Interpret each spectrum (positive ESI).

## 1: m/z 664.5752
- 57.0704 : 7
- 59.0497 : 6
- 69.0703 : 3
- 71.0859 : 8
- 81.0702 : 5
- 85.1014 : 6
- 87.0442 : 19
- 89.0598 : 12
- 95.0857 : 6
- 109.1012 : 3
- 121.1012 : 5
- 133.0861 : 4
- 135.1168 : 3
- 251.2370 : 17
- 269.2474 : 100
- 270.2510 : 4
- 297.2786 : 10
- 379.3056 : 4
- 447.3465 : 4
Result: Low-mass fragments fit 95.0857 C7H11+, 89.0598 C4H9O2+, 87.0442 C4H7O2+, 85.1014 C6H13+, 71.0859 C5H11+, 59.0497 C3H7O+, 57.0704 C4H9+. Eluted at 397 s.

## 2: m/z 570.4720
- 55.0548 : 4 C4H7+
- 57.0706 : 5 C4H9+
- 71.0860 : 4 C5H11+
- 81.0701 : 32 C6H9+
- 95.0857 : 8 C7H11+
- 97.0652 : 4 C6H9O+
- 99.0441 : 7 C5H7O2+
- 101.0598 : 14 C5H9O2+
- 107.0857 : 6 C8H11+
- 109.1013 : 13 C8H13+
- 111.0806 : 4 C7H11O+
- 119.0856 : 5 C9H11+
- 121.1013 : 9
- 125.0599 : 12 C7H9O2+
- 129.0550 : 7 C6H9O3+
- 131.0854 : 5 C10H11+
- 135.1169 : 4 C10H15+
- 145.1017 : 6 C11H13+
- 149.0964 : 24 C10H13O+
- 163.1119 : 18 C11H15O+
- 167.1069 : 22 C10H15O2+
- 181.1226 : 6 C11H17O2+
- 191.1067 : 25 C12H15O2+
- 209.1175 : 100 C12H17O3+
- 227.1284 : 5 C12H19O4+
- 425.3424 : 6
- 535.4363 : 64 C33H59O5+ (loss of H2O + NH3)
- 536.4378 : 7
Result: Ion formula probably C33H64NO6+. Another ion of the same compound would help confirm this. Confidence 0.61. Eluted at 397 s.

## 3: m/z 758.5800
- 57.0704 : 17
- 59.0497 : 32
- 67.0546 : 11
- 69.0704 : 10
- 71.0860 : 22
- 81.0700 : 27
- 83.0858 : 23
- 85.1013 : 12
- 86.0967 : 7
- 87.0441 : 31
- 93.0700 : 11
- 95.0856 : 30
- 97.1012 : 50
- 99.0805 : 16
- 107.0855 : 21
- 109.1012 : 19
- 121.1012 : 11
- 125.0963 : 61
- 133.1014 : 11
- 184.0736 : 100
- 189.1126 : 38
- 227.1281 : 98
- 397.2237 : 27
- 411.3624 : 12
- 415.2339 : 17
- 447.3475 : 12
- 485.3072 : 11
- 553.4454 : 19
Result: Low-mass fragments fit 109.1012 C8H13+, 107.0855 C8H11+, 97.1012 C7H13+, 95.0856 C7H11+, 93.0700 C7H9+, 87.0441 C4H7O2+, 86.0967 C5H12N+, 85.1013 C6H13+, 83.0858 C6H11+, 81.0700 C6H9+, 71.0860 C5H11+, 69.0704 C5H9+, 67.0546 C5H7+, 59.0497 C3H7O+, 57.0704 C4H9+. Eluted at 398 s.

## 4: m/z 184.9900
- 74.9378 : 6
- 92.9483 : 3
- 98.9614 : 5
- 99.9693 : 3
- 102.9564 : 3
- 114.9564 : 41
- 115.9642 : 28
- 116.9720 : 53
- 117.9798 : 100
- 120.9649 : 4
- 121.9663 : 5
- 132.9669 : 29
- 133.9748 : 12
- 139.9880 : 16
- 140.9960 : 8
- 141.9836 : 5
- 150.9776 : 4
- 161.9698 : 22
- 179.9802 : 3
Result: Likely inorganic or metal-containing ion. Confidence 0.80. Eluted at 398 s.

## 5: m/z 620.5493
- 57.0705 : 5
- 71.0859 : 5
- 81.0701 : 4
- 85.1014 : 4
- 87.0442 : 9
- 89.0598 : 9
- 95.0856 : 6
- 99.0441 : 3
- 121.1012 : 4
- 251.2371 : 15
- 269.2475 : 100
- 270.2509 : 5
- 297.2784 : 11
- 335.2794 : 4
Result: Low-mass fragments fit 95.0856 C7H11+, 89.0598 C4H9O2+, 87.0442 C4H7O2+, 71.0859 C5H11+, 57.0705 C4H9+. Eluted at 399 s.

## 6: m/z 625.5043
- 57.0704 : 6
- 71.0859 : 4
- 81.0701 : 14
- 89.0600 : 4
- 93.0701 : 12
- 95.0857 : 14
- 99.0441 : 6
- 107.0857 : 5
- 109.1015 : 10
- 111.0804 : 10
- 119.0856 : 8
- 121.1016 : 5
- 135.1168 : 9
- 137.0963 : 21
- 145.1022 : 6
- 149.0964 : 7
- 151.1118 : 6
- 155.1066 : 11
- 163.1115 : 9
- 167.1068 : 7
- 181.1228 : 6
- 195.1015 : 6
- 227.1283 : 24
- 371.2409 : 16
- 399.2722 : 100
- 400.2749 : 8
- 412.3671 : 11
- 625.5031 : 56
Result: Low-mass fragments fit 149.0964 C10H13O+, 137.0963 C9H13O+, 135.1168 C10H15+, 119.0856 C9H11+, 109.1015 C8H13+, 99.0441 C5H7O2+, 95.0857 C7H11+, 93.0701 C7H9+, 81.0701 C6H9+, 57.0704 C4H9+. Eluted at 400 s.

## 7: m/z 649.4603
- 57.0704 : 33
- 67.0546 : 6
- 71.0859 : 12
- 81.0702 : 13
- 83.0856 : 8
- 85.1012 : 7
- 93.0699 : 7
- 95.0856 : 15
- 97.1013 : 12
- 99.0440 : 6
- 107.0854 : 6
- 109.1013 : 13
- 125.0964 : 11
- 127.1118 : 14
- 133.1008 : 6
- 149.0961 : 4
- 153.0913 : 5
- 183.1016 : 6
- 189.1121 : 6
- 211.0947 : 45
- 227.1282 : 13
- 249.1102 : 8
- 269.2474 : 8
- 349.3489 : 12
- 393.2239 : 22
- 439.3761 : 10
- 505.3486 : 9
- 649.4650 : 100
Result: Low-mass fragments fit 109.1013 C8H13+, 107.0854 C8H11+, 97.1013 C7H13+, 95.0856 C7H11+, 93.0699 C7H9+, 85.1012 C6H13+, 83.0856 C6H11+, 81.0702 C6H9+, 71.0859 C5H11+, 67.0546 C5H7+, 57.0704 C4H9+. Eluted at 400 s.

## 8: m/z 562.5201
- 57.0705 : 7 C4H9+
- 60.0449 : 100 C2H6NO+
- 67.0547 : 6 C5H7+
- 69.0703 : 6 C5H9+
- 71.0860 : 5 C5H11+
- 81.0701 : 14 C6H9+
- 83.0858 : 7 C6H11+
- 93.0703 : 6 C7H9+
- 95.0856 : 14 C7H11+
- 97.1013 : 6 C7H13+
- 109.1013 : 7 C8H13+
- 121.1014 : 9
- 123.1172 : 3
- 135.1171 : 6 C10H15+
- 262.2527 : 24 C18H32N+
- 263.2368 : 11 C18H31O+
- 280.2634 : 66 C18H34NO+
- 298.2742 : 13 C18H36NO2+
- 324.2902 : 11 C20H38NO2+
- 447.3466 : 3
Result: A weak lead: Cer 36:2;O3, C36H69NO4, [M+H-H2O]+. Confidence 0.54. Eluted at 400 s.

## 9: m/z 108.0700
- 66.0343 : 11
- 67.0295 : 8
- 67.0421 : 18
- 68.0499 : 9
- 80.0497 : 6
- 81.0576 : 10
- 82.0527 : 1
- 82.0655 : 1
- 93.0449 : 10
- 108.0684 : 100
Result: Low-mass fragments fit 93.0449 C5H5N2+, 80.0497 C5H6N+, 68.0499 C4H6N+, 67.0295 C3H3N2+, 66.0343 C4H4N+. Eluted at 400 s.

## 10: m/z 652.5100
- 81.0701 : 40 C6H9+
- 93.0699 : 27 C7H9+
- 95.0856 : 30 C7H11+
- 107.0856 : 30 C8H11+
- 109.0650 : 26 C7H9O+
- 109.1014 : 28 C8H13+
- 111.0806 : 39 C7H11O+
- 119.0857 : 26 C9H11+
- 121.1014 : 31
- 125.0962 : 35
- 133.1015 : 30
- 139.0755 : 48 C8H11O2+
- 141.0910 : 38 C8H13O2+
- 145.1014 : 30 C11H13+
- 149.0963 : 38 C10H13O+
- 151.1120 : 65 C10H15O+
- 153.0914 : 63 C9H13O2+
- 167.1071 : 30 C10H15O2+
- 183.1019 : 42 C10H15O3+
- 209.1179 : 42 C12H17O3+
- 223.1330 : 26 C13H19O3+
- 267.1590 : 33 C15H23O4+
- 279.1584 : 47 C16H23O4+
- 297.1689 : 28 C16H25O5+
- 343.2273 : 37 C22H31O3+
- 361.2377 : 100
- 379.2466 : 35 C22H35O5+
- 399.2721 : 57
Result: Ion C38H70NO7+, likely [M+NH4]+ of C38H66O7; structure open. Confidence 0.72. Eluted at 401 s.

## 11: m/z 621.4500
- 57.0705 : 8 C4H9+
- 69.0339 : 5 C4H5O+
- 71.0858 : 6 C5H11+
- 81.0702 : 12 C6H9+
- 85.0759 : 5
- 85.1013 : 3 C6H13+
- 87.0445 : 9 C4H7O2+
- 89.0598 : 6
- 93.0697 : 5 C7H9+
- 95.0858 : 11 C7H11+
- 97.1014 : 3 C7H13+
- 99.0442 : 5 C5H7O2+
- 107.0856 : 5 C8H11+
- 109.1010 : 5 C8H13+
- 121.1013 : 3
- 135.1165 : 3 C10H15+
- 165.0909 : 4 C10H13O2+
- 183.1021 : 4 C10H15O3+
- 209.0788 : 10 C9H14NaO4+
- 211.0950 : 11 C9H16NaO4+
- 251.2368 : 7 C17H31O+
- 269.2474 : 50 C17H33O2+
- 270.2513 : 15
- 291.1594 : 5 C17H23O4+
- 297.2791 : 14 C19H37O2+
- 298.2826 : 5
- 447.3477 : 5 C28H47O4+
- 621.4506 : 100 C38H62NaO5+ precursor
Result: Ion formula probably C38H62NaO5+. Another ion of the same compound would help confirm this. Confidence 0.74. Eluted at 402 s.

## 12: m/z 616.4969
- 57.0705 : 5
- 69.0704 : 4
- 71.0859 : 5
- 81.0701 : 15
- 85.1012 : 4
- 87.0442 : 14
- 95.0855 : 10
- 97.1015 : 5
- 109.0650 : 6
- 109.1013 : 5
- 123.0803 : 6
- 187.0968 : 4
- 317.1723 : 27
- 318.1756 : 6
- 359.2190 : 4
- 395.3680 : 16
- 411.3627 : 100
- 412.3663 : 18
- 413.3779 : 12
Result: Low-mass fragments fit 109.0650 C7H9O+, 95.0855 C7H11+, 87.0442 C4H7O2+, 81.0701 C6H9+. Eluted at 402 s.

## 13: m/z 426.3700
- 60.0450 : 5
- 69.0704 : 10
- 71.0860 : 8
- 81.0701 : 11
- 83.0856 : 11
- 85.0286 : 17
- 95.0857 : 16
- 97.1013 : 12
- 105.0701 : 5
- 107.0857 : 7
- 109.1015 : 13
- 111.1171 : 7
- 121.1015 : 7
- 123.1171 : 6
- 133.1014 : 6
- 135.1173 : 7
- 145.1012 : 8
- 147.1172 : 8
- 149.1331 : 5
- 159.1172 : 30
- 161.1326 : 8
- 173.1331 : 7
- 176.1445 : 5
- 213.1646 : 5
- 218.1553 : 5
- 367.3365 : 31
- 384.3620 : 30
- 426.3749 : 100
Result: Low-mass fragments fit 173.1331 C13H17+, 161.1326 C12H17+, 159.1172 C12H15+, 149.1331 C11H17+, 147.1172 C11H15+, 145.1012 C11H13+, 135.1173 C10H15+, 123.1171 C9H15+, 111.1171 C8H15+, 109.1015 C8H13+, 107.0857 C8H11+, 105.0701 C8H9+, 97.1013 C7H13+, 95.0857 C7H11+, 85.0286 C4H5O2+, 83.0856 C6H11+, 81.0701 C6H9+, 71.0860 C5H11+, 69.0704 C5H9+, 60.0450 C2H6NO+. Eluted at 402 s.

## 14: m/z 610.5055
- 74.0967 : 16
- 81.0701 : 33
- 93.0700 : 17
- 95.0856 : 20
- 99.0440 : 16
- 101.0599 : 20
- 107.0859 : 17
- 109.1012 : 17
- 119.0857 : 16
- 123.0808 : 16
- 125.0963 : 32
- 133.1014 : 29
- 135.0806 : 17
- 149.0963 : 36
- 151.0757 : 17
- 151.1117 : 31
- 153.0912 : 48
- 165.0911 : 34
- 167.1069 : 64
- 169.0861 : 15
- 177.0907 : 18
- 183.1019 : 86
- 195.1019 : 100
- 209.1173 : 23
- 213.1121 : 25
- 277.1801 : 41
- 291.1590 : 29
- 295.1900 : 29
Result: Tentative formulas, best first: C36H68NO6+, score 0.57. Under C36H68NO6+: fragments: 295.1900 C17H27O4+, 291.1590 C17H23O4+, 277.1801 C17H25O3+, 213.1121 C11H17O4+, 209.1173 C12H17O3+, 195.1019 C11H15O3+, 183.1019 C10H15O3+, 177.0907 C11H13O2+, 169.0861 C9H13O3+, 167.1069 C10H15O2+, 165.0911 C10H13O2+, 153.0912 C9H13O2+, 151.1117 C10H15O+, 151.0757 C9H11O2+, 149.0963 C10H13O+, 135.0806 C9H11O+, 119.0857 C9H11+, 109.1012 C8H13+, 107.0859 C8H11+, 101.0599 C5H9O2+, 99.0440 C5H7O2+, 95.0856 C7H11+, 93.0700 C7H9+, 81.0701 C6H9+. Eluted at 403 s.

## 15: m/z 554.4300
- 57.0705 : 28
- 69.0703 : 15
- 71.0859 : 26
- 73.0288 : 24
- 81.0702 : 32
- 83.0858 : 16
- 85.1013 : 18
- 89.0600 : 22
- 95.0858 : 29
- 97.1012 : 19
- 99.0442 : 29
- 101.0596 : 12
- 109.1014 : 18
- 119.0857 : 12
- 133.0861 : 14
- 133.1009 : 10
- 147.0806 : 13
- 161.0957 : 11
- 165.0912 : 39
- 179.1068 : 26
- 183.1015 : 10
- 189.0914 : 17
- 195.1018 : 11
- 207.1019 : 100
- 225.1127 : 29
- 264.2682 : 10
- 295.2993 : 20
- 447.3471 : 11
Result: Low-mass fragments fit 119.0857 C9H11+, 109.1014 C8H13+, 99.0442 C5H7O2+, 97.1012 C7H13+, 95.0858 C7H11+, 89.0600 C4H9O2+, 85.1013 C6H13+, 83.0858 C6H11+, 81.0702 C6H9+, 73.0288 C3H5O2+, 71.0859 C5H11+, 69.0703 C5H9+, 57.0705 C4H9+. Eluted at 403 s.

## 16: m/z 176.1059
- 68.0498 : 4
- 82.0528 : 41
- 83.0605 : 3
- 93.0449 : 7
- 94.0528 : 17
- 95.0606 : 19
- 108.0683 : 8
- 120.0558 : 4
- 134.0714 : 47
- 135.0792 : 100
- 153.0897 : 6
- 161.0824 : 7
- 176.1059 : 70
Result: Low-mass fragments fit 134.0714 C7H8N3+. Eluted at 404 s.

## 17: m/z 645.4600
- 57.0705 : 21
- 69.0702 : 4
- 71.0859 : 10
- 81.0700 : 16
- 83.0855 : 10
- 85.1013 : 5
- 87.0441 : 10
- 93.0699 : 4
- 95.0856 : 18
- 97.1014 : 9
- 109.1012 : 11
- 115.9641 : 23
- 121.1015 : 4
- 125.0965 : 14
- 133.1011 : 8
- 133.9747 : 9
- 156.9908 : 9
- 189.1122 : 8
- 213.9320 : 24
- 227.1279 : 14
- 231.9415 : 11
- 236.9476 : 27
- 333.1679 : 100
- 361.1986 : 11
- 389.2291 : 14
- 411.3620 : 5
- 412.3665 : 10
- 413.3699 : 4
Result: Low-mass fragments fit 109.1012 C8H13+, 97.1014 C7H13+, 95.0856 C7H11+, 87.0441 C4H7O2+, 83.0855 C6H11+, 81.0700 C6H9+, 71.0859 C5H11+, 57.0705 C4H9+. Eluted at 404 s.

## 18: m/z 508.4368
- 69.0339 : 3
- 69.0703 : 3
- 81.0702 : 11 C6H9+
- 93.0701 : 9 C7H9+
- 97.0286 : 9 C5H5O2+
- 105.0700 : 8 C8H9+
- 107.0856 : 16 C8H11+
- 111.0442 : 100 C6H7O2+
- 121.1015 : 5
- 123.1171 : 3
- 133.1013 : 37
- 135.1167 : 5 C10H15+
- 143.0857 : 5 C11H11+
- 151.1119 : 5 C10H15O+
- 161.0963 : 51 C11H13O+
- 179.1069 : 53 C11H15O2+
- 447.3477 : 4
Result: Ion C31H58NO4+, likely [M+NH4]+ of C31H54O4; structure open. Confidence 0.84. Eluted at 405 s.

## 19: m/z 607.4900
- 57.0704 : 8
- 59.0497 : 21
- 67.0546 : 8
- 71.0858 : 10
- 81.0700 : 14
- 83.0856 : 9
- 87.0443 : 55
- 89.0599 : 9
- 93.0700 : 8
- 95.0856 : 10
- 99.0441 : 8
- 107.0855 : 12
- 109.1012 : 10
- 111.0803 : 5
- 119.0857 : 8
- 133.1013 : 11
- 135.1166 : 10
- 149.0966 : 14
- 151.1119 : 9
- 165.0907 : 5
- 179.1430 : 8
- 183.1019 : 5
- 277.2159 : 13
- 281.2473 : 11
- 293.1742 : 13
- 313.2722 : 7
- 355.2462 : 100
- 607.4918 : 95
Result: Tentative formulas, best first: C35H68NaO6+, score 0.19. Low-mass fragments fit 151.1119 C10H15O+, 149.0966 C10H13O+, 135.1166 C10H15+, 119.0857 C9H11+, 109.1012 C8H13+, 107.0855 C8H11+, 99.0441 C5H7O2+, 95.0856 C7H11+, 93.0700 C7H9+, 89.0599 C4H9O2+, 87.0443 C4H7O2+, 83.0856 C6H11+, 81.0700 C6H9+, 71.0858 C5H11+, 67.0546 C5H7+, 59.0497 C3H7O+, 57.0704 C4H9+. Eluted at 405 s.

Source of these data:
Organism: Homo sapiens
Instrument: Q Exactive
Extract: ethanol-water (9:1)
Material: vagina
Method: C18 positive ESI, Q Exactive
Clinical group: healthy
Project: Amerindians UrbanizationGradient
Tags: feces, urine, skin, urban
